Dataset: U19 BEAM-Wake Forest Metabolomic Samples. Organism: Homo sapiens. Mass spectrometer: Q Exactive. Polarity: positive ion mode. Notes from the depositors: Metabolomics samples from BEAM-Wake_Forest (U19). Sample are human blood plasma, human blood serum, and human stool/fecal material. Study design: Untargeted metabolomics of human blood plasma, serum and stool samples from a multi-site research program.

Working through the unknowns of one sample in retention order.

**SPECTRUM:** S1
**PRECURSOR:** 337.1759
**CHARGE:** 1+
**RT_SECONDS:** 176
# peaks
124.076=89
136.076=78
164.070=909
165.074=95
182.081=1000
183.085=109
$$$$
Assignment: C17H25N2O5+; most likely C17H24N2O5 as [M+H]+. No structure assigned. A better scan would help confirm this. (p = 0.76).
Peaks:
182.081 C9H12NO3+
164.070 C9H10NO2+
136.076 C8H10NO+
124.076 C7H10NO+

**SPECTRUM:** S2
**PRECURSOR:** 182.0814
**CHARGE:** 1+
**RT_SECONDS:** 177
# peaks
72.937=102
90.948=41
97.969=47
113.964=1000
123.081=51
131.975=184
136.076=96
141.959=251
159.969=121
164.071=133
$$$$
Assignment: Tentative composition C9H12NO3+. Some main peaks are unassigned, so the spectrum may be mixed.

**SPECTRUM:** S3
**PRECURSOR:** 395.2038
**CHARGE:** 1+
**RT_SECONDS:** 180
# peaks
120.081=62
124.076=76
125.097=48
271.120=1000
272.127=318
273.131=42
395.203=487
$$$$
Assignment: Composition C19H32NaO7+; not identified further. This ion alone may not settle the call.

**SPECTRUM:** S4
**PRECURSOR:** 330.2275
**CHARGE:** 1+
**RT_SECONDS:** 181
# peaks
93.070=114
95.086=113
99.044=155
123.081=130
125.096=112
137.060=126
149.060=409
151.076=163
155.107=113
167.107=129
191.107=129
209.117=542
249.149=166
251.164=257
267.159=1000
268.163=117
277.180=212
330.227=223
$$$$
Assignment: C17H32NO5+; most likely C17H28O5 as [M+NH4]+. No structure assigned. (p = 0.81).
Possible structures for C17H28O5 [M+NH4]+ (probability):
Arteether, CCOC1OC2OC3(C)CCC4C(C)CCC(C1C)C24OO3: 22%
none of these: 78%
Peaks:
330.227 precursor
277.180 C17H25O3+ (loss of 2 H2O + NH3)
267.159 C15H23O4+ (loss of C2H9NO)
251.164 C15H23O3+ (loss of C2H9NO2)
249.149 C15H21O3+ (loss of C2H11NO2)
167.107 C10H15O2+
155.107 C9H15O2+
151.076 C9H11O2+
149.060 C9H9O2+
137.060 C8H9O2+
125.096 C8H13O+
123.081 C8H11O+
99.044 C5H7O2+
95.086 C7H11+
93.070 C7H9+

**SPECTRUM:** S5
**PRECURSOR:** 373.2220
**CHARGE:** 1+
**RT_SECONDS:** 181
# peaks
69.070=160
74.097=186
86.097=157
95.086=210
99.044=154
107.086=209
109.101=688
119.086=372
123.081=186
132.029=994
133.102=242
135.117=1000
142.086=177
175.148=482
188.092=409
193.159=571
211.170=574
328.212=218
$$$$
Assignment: Mass differences fit C6H10O5 to 211.170, C6H12O6 to 193.159. Small ions: 142.086 C7H12NO2+, 135.117 C10H15+, 133.102 C10H13+, 123.081 C8H11O+, 119.086 C9H11+, 109.101 C8H13+, 107.086 C8H11+, 99.044 C5H7O2+, 95.086 C7H11+, 86.097 C5H12N+, 74.097 C4H12N+, 69.070 C5H9+.

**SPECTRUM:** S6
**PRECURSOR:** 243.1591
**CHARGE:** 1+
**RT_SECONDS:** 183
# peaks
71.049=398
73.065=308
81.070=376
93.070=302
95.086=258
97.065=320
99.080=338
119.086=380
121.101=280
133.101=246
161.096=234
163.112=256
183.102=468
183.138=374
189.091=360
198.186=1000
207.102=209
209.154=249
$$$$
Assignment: C13H23O4+; most likely C13H22O4 as [M+H]+. No structure assigned. (p = 0.79).
Peaks:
183.138 C11H19O2+ (loss of C2H4O2)
183.102 C10H15O3+ (loss of C3H8O)
163.112 C11H15O+ (loss of C2H8O3)
161.096 C11H13O+ (loss of C2H10O3)
133.101 C10H13+
121.101 C9H13+
119.086 C9H11+
99.080 C6H11O+
97.065 C6H9O+
95.086 C7H11+
93.070 C7H9+
81.070 C6H9+
73.065 C4H9O+
71.049 C4H7O+

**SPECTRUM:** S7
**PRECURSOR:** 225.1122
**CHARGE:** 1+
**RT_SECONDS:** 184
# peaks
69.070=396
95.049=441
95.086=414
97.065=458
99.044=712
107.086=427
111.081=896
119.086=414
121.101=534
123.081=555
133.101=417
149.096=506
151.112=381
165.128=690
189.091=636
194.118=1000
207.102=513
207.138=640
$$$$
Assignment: Composition C12H17O4+; not identified further. (p = 1.00).
Peaks:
207.102 C12H15O3+ (loss of H2O)
189.091 C12H13O2+ (loss of 2 H2O)
151.112 C10H15O+ (loss of C2H2O3)
149.096 C10H13O+ (loss of C2H4O3)
133.101 C10H13+ (loss of C2H4O4)
123.081 C8H11O+
121.101 C9H13+
119.086 C9H11+
111.081 C7H11O+
107.086 C8H11+
99.044 C5H7O2+
97.065 C6H9O+
95.086 C7H11+
95.049 C6H7O+
69.070 C5H9+

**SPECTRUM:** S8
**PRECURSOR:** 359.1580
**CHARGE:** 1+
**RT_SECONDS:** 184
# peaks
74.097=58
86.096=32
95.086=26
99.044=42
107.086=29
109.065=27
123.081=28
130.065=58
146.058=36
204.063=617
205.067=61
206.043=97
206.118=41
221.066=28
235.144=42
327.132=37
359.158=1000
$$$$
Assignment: Tentative composition C17H24N2NaO5+. (p = 0.59).
Peaks:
359.158 precursor
327.132 C16H20N2NaO4+ (loss of CH4O)
235.144 C13H19N2O2+
206.118 C12H16NO2+
206.043 C8H9NNaO4+
204.063 C9H11NNaO3+
146.058 C7H9NNaO+
130.065 C9H8N+
123.081 C8H11O+
109.065 C7H9O+
107.086 C8H11+
99.044 C5H7O2+
95.086 C7H11+
86.096 C5H12N+
74.097 C4H12N+

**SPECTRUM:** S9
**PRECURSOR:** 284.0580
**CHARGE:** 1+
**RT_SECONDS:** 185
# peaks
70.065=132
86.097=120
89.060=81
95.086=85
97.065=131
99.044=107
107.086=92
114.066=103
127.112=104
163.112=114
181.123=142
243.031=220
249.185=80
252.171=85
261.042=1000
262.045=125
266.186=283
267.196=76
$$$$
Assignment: Small ions: 107.086 C8H11+, 99.044 C5H7O2+, 97.065 C6H9O+, 95.086 C7H11+, 89.060 C4H9O2+, 70.065 C4H8N+.

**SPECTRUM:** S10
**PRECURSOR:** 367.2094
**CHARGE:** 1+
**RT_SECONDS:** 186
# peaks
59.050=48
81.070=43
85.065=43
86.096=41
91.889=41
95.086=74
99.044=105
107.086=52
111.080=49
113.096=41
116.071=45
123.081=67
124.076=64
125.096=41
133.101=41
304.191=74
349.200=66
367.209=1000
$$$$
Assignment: Mass differences fit H2O to 349.200. Small ions: 133.101 C10H13+, 125.096 C8H13O+, 124.076 C7H10NO+, 123.081 C8H11O+, 116.071 C5H10NO2+, 113.096 C7H13O+, 111.080 C7H11O+, 107.086 C8H11+, 99.044 C5H7O2+, 95.086 C7H11+, 86.096 C5H12N+, 85.065 C5H9O+, 81.070 C6H9+, 59.050 C3H7O+.

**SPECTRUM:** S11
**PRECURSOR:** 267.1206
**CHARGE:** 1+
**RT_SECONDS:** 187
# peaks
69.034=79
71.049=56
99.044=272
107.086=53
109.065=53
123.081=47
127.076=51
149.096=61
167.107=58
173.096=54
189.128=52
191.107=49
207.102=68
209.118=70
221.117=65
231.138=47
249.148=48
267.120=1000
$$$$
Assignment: Tentative composition C12H20NaO5+. (p = 0.56).
Peaks:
267.120 precursor
209.118 C12H17O3+ (loss of H3NaO2)
207.102 C12H15O3+ (loss of H5NaO2)
191.107 C12H15O2+ (loss of H5NaO3)
173.096 C12H13O+ (loss of H7NaO4)
167.107 C10H15O2+
149.096 C10H13O+
127.076 C7H11O2+
123.081 C8H11O+
109.065 C7H9O+
107.086 C8H11+
99.044 C5H7O2+
71.049 C4H7O+
69.034 C4H5O+

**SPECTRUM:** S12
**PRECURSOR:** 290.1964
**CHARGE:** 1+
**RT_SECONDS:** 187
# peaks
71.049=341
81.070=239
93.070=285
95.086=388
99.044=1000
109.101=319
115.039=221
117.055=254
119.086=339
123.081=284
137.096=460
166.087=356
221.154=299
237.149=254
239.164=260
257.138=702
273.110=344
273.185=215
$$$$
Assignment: C14H28NO5+; most likely C14H24O5 as [M+NH4]+. No structure assigned. (p = 0.88).
Peaks:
237.149 C14H21O3+ (loss of 2 H2O + NH3)
137.096 C9H13O+
123.081 C8H11O+
119.086 C9H11+
117.055 C5H9O3+
115.039 C5H7O3+
109.101 C8H13+
99.044 C5H7O2+
95.086 C7H11+
93.070 C7H9+
81.070 C6H9+
71.049 C4H7O+

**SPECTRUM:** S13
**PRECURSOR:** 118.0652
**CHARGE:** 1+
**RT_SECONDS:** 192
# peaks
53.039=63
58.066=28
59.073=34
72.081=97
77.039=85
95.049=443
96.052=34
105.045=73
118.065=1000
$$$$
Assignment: Composition C8H8N+; not identified further.

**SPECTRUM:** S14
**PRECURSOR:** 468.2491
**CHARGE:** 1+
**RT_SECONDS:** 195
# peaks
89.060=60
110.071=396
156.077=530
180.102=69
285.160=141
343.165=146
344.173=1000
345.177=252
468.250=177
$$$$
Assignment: Tentative composition C26H34N3O5+. A better scan would help confirm this. (p = 0.76).
Peaks:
468.250 precursor
344.173 C19H24N2O4+•
343.165 C19H23N2O4+
285.160 C17H21N2O2+
180.102 C10H14NO2+
156.077 C6H10N3O2+
110.071 C5H8N3+

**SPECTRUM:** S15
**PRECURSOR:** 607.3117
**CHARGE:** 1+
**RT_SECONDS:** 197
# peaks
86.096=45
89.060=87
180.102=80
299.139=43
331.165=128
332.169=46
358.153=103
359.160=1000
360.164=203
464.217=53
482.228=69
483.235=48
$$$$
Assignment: C33H43N4O7+; most likely C33H42N4O7 as [M+H]+. No structure assigned. A better scan would help confirm this. (p = 0.73).
Peaks:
482.228 C26H32N3O6+
464.217 C26H30N3O5+
359.160 C19H23N2O5+
358.153 C19H22N2O5+•
331.165 C18H23N2O4+
299.139 C17H19N2O3+
180.102 C10H14NO2+
86.096 C5H12N+
